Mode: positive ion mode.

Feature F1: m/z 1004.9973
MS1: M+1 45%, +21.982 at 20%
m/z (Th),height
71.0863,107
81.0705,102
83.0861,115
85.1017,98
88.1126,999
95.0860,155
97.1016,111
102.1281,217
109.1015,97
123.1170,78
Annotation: By mass alone: 123.1170 C9H15+, 109.1015 C8H13+, 102.1281 C6H16N+, 97.1016 C7H13+, 95.0860 C7H11+, 88.1126 C5H14N+, 85.1017 C6H13+, 83.0861 C6H11+, 81.0705 C6H9+, 71.0863 C5H11+. Formula: undetermined. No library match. Retention time: 30.1 min. Collision energy 30.

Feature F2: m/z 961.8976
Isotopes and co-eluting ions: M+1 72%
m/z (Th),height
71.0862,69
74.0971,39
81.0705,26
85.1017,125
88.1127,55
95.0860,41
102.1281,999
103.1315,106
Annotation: By mass alone: 102.1281 C6H16N+, 88.1127 C5H14N+, 85.1017 C6H13+, 71.0862 C5H11+. Formula: undetermined. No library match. Retention time: 30.1 min. Collision energy 30.

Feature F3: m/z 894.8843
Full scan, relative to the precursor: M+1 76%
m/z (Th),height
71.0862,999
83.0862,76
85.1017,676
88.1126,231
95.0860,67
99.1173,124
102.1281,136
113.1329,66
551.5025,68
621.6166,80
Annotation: Best ion formula, uncertain: C57H116NO5+. Retention time: 30.1 min. Collision energy 30.
Peak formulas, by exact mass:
  621.6166: C41H81O3+
  113.1329: C8H17+
  99.1173: C7H15+
  95.0860: C7H11+
  85.1017: C6H13+
  83.0862: C6H11+
  71.0862: C5H11+

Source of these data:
Species: Homo sapiens
Acquired on: Thermo Q Exactive Orbitrap
Strain: MiaPaCa-2
Extract: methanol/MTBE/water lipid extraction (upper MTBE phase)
Material: pancreatic cancer cells
This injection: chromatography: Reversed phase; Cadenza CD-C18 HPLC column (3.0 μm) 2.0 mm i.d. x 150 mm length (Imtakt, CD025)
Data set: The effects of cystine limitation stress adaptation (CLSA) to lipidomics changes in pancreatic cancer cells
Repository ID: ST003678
